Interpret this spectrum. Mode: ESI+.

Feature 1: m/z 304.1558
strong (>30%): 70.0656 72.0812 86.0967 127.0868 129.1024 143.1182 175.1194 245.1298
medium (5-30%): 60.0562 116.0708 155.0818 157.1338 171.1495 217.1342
Small ions: 171.1495 C9H19N2O+, 157.1338 C8H17N2O+, 155.0818 C7H11N2O2+, 143.1182 C7H15N2O+, 116.0708 C5H10NO2+, 86.0967 C5H12N+, 72.0812 C4H10N+, 70.0656 C4H8N+. Often a marker: 86.0967 (leucine or isoleucine immonium), 70.0656 (proline immonium); isomers are possible. It comes off at 0.6 min.

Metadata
Species: Bacteroides thetaiotaomicron
Instrument: Q Exactive
Preparation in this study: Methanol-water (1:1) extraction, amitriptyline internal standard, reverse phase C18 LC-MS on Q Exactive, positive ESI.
Dose: 50 uL
Setting: anaerobic
Strain: VPI-5482
Material: culture supernatant
Method: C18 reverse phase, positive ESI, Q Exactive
Time: 24 h
Extract: methanol-water (1:1)
Treatment: IQ
Medium: diluted BHI
Project: Bacteroides thetaiotaomicron
